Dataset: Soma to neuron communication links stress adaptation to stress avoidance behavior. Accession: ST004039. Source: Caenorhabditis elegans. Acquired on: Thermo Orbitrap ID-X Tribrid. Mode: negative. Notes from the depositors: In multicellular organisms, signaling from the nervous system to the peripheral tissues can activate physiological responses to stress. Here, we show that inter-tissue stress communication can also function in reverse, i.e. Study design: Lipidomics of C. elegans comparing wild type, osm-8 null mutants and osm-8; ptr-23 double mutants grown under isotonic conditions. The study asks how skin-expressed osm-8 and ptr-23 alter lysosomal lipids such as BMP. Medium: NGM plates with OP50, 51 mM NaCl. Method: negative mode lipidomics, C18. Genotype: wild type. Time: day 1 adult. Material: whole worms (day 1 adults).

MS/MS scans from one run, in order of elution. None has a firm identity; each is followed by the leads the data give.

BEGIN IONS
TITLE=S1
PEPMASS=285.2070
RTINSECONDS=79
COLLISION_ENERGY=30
59.014 100 C2H3O2-
147.908 30
170.017 30
285.207 76 precursor
END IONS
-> Best ion formula, uncertain: C16H29O4-. Confidence 0.85. The spectrum may be mixed.

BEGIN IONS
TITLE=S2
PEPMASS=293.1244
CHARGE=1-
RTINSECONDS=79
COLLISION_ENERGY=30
59.014 100 C2H3O2-
60.017 9
233.104 8
234.105 67
235.100 5
END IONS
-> Best ion formula, uncertain: C12H21O8-. Another ion of the same compound would help confirm this. Confidence 0.79.

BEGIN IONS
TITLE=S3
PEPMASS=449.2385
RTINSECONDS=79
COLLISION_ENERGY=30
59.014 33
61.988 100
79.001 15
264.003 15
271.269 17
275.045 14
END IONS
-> Best ion formula, uncertain: C21H37O10-. Another ion of the same compound would help confirm this. Much of the strong signal is not assigned to this ion. The spectrum may be mixed.

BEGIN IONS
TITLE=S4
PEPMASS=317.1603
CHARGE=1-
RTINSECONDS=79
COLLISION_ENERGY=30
57.035 15 C3H5O-
59.014 100 C2H3O2-
87.009 23 C3H3O3-
95.051 11
99.046 34 C5H7O2-
113.061 15 C6H9O2-
141.017 10
177.996 11
234.976 17
235.975 25
274.918 10
313.822 10
317.161 16 precursor
END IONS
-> Best ion formula, uncertain: C15H25O7-. Confidence 0.84. The spectrum may be mixed.

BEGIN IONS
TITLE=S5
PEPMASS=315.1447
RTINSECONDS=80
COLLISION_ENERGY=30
59.014 100 C2H3O2-
73.030 19 C3H5O2-
87.009 34 C3H3O3-
244.212 17
315.145 28 precursor
END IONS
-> Best ion formula, uncertain: C15H23O7-. Confidence 0.80. The spectrum may be mixed.

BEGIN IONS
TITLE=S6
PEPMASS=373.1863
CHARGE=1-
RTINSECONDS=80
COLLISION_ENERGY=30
59.014 100 C2H3O2-
96.958 16
113.061 16 C6H9O2-
151.140 16
313.170 20
357.017 43
END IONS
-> Best ion formula, uncertain: C18H29O8-. This scan alone may not settle the call. Confidence 0.90.

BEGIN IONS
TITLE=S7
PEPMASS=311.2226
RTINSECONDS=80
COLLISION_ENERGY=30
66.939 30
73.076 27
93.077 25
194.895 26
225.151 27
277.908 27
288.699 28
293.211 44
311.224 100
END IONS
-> Ion C18H31O4-, likely [M-H]- of C18H32O4; structure open. The spectrum may be mixed.

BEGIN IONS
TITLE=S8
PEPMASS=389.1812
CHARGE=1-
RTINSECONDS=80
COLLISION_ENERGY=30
59.014 100 C2H3O2-
87.009 21 C3H3O3-
87.895 13
203.110 13
209.156 15
228.270 16
245.847 14
END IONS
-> Best ion formula, uncertain: C18H29O9-. Confidence 0.72.

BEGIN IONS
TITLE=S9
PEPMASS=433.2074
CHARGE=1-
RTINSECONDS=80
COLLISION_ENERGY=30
57.035 21 C3H5O-
59.014 81 C2H3O2-
87.009 30 C3H3O3-
99.045 27 C5H7O2-
135.049 24
226.016 21
284.976 100
END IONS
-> Composition C20H33O10-; not identified further. Another ion of the same compound would help confirm this. Confidence 0.94. The spectrum may be mixed.

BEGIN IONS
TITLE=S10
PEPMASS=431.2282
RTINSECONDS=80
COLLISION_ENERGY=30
59.014 100 C2H3O2-
87.009 40 C3H3O3-
353.038 74
END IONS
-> Best ion formula, uncertain: C21H35O9-. This scan alone may not settle the call. Confidence 0.84. The spectrum may be mixed.

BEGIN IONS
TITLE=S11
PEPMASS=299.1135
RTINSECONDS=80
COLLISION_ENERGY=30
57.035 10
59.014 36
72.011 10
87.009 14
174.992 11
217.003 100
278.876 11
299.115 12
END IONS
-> No formula scored well. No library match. The spectrum may be mixed.

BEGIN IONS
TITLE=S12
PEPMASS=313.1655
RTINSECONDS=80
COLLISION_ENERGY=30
59.014 100 C2H3O2-
70.065 22
87.008 28 C3H3O3-
91.022 69
END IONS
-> Best ion formula, uncertain: C16H25O6-. Confidence 0.72. The spectrum may be mixed.

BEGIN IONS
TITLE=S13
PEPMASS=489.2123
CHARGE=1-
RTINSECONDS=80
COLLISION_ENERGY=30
59.014 100 C2H3O2-
61.988 33
87.009 43 C3H3O3-
103.040 32 C4H7O3-
149.061 74 C9H9O2-
211.115 33
283.113 37
311.262 36
END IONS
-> Best ion formula, uncertain: C26H33O9-. Confidence 0.66. The spectrum may be mixed.

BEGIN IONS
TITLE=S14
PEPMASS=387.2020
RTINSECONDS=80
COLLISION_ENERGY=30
59.014 100 C2H3O2-
112.986 18
141.017 32
387.204 38 precursor
END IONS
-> Best ion formula, uncertain: C19H31O8-. This scan alone may not settle the call. Confidence 0.88. The spectrum may be mixed.

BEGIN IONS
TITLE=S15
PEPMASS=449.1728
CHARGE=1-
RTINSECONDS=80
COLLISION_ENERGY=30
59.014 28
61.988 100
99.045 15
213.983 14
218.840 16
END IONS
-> Best ion formula, uncertain: C24H30ClO6-. Another ion of the same compound would help confirm this. Much of the strong signal is not assigned to this ion. The spectrum may be mixed.

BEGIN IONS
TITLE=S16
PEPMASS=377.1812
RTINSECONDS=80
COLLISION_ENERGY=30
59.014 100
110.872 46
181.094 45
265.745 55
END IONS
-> Best ion formula, uncertain: C17H29O9-. This scan alone may not settle the call. The spectrum may be mixed.

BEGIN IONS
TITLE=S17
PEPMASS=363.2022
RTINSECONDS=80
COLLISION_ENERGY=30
55.023 29
56.061 27
59.014 100 C2H3O2-
71.986 28
76.016 29
129.056 51 C6H9O3-
335.242 29
END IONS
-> Composition C17H31O8-; not identified further. This scan alone may not settle the call. Confidence 0.90. The spectrum may be mixed.

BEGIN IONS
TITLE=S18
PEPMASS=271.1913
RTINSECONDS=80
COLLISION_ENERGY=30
59.014 65 C2H3O2-
87.009 69 C3H3O3-
97.066 62 C6H9O-
139.076 41 C8H11O2-
173.045 57
253.111 50
271.192 100 precursor
END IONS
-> Best ion formula, uncertain: C15H27O4-. Confidence 0.59. The spectrum may be mixed.

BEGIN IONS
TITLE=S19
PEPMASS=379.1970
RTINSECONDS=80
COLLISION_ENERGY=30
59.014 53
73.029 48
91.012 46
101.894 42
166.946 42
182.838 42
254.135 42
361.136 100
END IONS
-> Best ion formula, uncertain: C17H31O9-. Another ion of the same compound would help confirm this. Much of the strong signal is not assigned to this ion. The spectrum may be mixed.

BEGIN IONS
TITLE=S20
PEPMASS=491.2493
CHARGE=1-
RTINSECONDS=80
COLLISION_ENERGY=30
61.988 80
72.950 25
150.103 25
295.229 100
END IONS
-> Best ion formula, uncertain: C23H39O11-. Another ion of the same compound would help confirm this. Much of the strong signal is not assigned to this ion. The spectrum may be mixed.

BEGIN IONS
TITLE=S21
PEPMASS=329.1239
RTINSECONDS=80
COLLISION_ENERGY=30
59.014 100 C2H3O2-
87.009 35 C3H3O3-
143.072 28 C7H11O3-
END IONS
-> Composition C15H21O8-; not identified further. This scan alone may not settle the call. Confidence 0.92. The spectrum may be mixed.

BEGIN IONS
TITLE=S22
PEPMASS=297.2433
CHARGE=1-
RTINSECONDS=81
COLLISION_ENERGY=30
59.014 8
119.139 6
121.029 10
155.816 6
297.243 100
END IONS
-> Composition C18H33O3-; not identified further.
